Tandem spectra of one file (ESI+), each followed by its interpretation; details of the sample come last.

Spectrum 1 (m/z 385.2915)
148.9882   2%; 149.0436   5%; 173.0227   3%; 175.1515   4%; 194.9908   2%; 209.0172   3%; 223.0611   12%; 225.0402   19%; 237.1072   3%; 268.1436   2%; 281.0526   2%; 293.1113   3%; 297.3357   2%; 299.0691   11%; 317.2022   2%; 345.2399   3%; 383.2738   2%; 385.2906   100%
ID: Reads as siloxane background ion. This scan alone may not settle the call. RT 6.5 min.

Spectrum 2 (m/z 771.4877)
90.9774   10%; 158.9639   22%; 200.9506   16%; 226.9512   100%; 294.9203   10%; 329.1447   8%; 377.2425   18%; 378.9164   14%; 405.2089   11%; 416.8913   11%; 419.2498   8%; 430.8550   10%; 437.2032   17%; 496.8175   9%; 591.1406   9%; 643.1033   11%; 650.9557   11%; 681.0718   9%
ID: Ion formula probably C40H72N2O10P+. This scan alone may not settle the call. Some main peaks are unassigned, so the spectrum may be mixed. RT 6.6 min.

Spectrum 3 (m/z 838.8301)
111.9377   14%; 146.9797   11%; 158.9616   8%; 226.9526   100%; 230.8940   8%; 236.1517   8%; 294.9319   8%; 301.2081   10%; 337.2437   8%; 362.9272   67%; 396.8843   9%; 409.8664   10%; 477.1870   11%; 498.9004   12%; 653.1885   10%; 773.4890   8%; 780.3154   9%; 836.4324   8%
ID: Reads as salt cluster ion (C9H8O17F12P2Na7+). This scan alone may not settle the call. RT 6.6 min.

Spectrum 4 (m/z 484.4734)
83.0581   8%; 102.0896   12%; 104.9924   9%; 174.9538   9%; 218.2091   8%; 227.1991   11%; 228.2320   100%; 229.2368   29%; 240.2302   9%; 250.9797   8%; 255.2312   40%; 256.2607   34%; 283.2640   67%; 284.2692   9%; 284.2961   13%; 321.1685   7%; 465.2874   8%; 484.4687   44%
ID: Ion formula probably C30H62NO3+. RT 6.6 min.

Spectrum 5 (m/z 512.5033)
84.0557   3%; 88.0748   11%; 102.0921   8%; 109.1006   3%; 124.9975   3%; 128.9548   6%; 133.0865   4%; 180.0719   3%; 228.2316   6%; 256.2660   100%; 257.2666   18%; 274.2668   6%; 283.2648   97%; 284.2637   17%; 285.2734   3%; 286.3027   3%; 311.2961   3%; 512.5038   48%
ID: Composition C32H66NO3+; not identified further. This scan alone may not settle the call. RT 6.7 min.

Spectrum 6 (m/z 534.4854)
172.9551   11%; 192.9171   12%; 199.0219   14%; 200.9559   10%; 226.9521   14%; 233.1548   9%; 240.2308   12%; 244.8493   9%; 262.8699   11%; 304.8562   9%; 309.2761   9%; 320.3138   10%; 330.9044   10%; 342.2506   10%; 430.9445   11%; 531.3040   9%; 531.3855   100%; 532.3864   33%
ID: Ion formula probably C32H65NNaO3+. Another ion of the same compound would help confirm this. Some main peaks are unassigned, so the spectrum may be mixed. RT 6.8 min.

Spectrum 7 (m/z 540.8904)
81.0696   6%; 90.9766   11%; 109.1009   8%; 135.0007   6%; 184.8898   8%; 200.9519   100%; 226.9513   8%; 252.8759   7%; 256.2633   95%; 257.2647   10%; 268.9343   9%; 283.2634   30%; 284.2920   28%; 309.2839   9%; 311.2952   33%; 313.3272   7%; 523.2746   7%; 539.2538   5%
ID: Reads as inorganic or metal-containing ion. This scan alone may not settle the call. RT 6.8 min.

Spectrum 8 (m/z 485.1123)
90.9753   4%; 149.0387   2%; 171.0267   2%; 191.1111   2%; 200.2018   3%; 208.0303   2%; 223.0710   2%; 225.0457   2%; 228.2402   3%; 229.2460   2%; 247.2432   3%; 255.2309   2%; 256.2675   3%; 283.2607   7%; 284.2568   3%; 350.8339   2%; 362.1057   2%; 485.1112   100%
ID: Ion formula probably C23H21F3N2NaO3S+. Another ion of the same compound would help confirm this. RT 6.8 min.

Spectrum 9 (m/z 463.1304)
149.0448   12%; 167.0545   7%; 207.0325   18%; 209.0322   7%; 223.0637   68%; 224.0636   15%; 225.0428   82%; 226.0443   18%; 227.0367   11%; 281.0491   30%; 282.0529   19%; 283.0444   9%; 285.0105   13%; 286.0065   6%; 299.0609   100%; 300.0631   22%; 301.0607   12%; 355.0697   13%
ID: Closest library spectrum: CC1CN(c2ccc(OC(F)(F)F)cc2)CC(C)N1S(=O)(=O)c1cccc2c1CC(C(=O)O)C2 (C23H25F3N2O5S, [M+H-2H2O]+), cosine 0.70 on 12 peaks; too weak to name it. No formula scored well. RT 6.8 min.

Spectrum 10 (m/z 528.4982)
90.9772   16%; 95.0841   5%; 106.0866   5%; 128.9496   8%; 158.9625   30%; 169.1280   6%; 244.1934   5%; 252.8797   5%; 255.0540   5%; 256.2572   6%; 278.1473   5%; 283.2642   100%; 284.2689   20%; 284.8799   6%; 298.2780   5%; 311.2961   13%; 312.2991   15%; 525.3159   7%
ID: Ion formula probably C32H66NO4+. Class: Fatty Acyls. RT 6.8 min.
Structure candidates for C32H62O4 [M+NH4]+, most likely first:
ethyl 12-dodecanoyloxyoctadecanoate, CCCCCCCCCCCC(=O)OC(CCCCCC)CCCCCCCCCCC(=O)OCC (13%)
4-tetradecanoyloxybutyl tetradecanoate, CCCCCCCCCCCCCC(=O)OCCCCOC(=O)CCCCCCCCCCCCC (9%)
3-tetradecanoyloxybutyl tetradecanoate, CCCCCCCCCCCCCC(=O)OCCC(C)OC(=O)CCCCCCCCCCCCC (6%)
5-dodecanoyloxyoctan-4-yl dodecanoate, CCCCCCCCCCCC(=O)OC(CCC)C(CCC)OC(=O)CCCCCCCCCCC (6%)
2-tetradecanoyloxybutyl tetradecanoate, CCCCCCCCCCCCCC(=O)OCC(CC)OC(=O)CCCCCCCCCCCCC (5%)
none of these (61%)

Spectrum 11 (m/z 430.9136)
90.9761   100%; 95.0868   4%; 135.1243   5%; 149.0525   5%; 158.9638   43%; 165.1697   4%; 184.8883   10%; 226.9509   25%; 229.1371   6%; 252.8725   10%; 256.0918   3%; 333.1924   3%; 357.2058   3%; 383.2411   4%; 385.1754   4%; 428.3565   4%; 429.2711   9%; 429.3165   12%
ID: Reads as salt cluster ion (C6H6O12Na7+). RT 6.8 min.

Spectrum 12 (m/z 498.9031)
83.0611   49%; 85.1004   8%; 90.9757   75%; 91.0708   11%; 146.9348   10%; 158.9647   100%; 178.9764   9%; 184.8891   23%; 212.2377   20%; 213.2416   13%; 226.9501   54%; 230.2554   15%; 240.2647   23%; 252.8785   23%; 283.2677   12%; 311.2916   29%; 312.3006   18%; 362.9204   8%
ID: Reads as inorganic or metal-containing ion. This scan alone may not settle the call. RT 6.8 min.

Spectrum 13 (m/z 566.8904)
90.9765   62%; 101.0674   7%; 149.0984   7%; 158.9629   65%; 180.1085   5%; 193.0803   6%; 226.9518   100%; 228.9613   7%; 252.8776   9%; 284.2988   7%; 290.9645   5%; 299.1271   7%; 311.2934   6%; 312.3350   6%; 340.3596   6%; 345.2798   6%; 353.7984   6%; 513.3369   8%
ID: Reads as inorganic or metal-containing ion. RT 6.8 min.

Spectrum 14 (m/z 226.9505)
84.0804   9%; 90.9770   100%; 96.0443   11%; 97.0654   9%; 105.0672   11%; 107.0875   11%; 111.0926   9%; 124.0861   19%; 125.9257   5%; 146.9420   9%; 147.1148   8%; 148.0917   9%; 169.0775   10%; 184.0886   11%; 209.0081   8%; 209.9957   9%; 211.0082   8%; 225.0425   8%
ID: Reads as salt cluster ion (C3H3O6Na4+). This scan alone may not settle the call. RT 6.8 min.

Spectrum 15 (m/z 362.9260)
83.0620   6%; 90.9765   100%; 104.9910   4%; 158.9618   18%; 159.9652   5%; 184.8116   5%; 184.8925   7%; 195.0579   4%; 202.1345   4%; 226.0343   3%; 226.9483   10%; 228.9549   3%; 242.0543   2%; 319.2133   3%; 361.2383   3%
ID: Reads as inorganic or metal-containing ion. RT 6.9 min.

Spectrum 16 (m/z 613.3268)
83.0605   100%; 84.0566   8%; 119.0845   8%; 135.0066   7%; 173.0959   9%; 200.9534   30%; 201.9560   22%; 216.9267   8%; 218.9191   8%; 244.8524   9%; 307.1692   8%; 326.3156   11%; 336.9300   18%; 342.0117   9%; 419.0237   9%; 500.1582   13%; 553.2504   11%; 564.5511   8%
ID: Ion formula probably C34H37N12+. This scan alone may not settle the call. RT 6.9 min.

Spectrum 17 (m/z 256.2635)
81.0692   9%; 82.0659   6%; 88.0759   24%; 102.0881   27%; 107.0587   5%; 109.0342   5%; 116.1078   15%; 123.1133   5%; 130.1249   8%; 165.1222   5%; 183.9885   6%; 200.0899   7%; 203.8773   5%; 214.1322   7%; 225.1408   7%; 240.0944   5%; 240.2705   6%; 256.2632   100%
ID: Ion C16H34NO+, likely [M+H]+ of C16H33NO; structure open. RT 6.9 min.

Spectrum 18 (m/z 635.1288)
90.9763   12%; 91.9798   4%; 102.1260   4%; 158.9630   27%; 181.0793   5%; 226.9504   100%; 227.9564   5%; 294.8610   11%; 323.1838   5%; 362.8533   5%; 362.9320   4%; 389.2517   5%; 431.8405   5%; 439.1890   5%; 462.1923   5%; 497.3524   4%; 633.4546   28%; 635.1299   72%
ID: Reads as inorganic or metal-containing ion. This scan alone may not settle the call. RT 6.9 min.

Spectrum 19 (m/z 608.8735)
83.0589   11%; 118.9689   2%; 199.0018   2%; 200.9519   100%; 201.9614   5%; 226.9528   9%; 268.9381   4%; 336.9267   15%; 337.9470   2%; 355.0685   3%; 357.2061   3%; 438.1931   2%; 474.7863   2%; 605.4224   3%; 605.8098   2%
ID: Reads as inorganic or metal-containing ion. RT 6.9 min.

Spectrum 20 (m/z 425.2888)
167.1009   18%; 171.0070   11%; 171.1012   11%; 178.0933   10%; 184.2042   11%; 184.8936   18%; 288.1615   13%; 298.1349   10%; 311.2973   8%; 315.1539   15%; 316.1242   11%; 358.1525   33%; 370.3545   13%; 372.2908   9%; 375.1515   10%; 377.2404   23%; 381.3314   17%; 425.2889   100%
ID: Ion formula probably C22H42NaO6+. This scan alone may not settle the call. Some main peaks are unassigned, so the spectrum may be mixed. RT 6.9 min.

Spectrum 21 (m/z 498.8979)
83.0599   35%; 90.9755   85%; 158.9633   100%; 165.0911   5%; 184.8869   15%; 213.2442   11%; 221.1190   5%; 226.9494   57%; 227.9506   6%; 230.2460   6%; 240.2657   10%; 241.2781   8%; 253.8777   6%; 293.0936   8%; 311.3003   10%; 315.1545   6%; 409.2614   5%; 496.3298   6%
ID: Reads as inorganic or metal-containing ion. RT 6.9 min.

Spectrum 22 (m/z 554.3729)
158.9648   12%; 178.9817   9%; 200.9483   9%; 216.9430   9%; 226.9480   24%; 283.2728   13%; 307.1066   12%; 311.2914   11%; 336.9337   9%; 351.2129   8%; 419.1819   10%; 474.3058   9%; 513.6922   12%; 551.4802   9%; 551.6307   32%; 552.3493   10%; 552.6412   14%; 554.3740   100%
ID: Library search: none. No formula scored well. RT 7.0 min.

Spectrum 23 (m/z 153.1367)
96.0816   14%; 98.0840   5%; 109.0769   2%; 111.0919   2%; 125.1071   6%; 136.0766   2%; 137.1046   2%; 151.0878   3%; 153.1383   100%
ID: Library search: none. No formula scored well. Low-mass fragments fit 125.1071 C7H13N2+. RT 7.0 min.

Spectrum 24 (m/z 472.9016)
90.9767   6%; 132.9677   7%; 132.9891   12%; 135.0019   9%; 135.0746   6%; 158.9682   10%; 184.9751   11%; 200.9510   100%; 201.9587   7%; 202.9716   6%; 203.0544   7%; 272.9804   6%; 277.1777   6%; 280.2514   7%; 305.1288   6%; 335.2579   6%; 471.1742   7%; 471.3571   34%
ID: Reads as inorganic or metal-containing ion. This scan alone may not settle the call. RT 7.0 min.

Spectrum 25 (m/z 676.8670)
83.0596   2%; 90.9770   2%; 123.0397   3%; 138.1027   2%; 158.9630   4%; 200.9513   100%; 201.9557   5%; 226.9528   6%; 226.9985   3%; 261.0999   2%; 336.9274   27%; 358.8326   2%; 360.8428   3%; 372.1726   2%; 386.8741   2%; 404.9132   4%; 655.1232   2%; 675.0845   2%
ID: Reads as inorganic or metal-containing ion. RT 7.0 min.

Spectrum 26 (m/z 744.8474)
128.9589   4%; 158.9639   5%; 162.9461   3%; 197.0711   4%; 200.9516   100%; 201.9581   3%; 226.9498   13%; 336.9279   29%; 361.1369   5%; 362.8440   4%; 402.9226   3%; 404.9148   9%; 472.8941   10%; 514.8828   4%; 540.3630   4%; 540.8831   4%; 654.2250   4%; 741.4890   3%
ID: Reads as salt cluster ion (C8H13O22PNa11+). RT 7.0 min.

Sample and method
Mass spectrometer: maXis
Run details: method: polar C18 reverse phase, positive ESI, maXis Q-ToF; run type: blank
Dataset: Human-associated bacteria cultured with bile acids
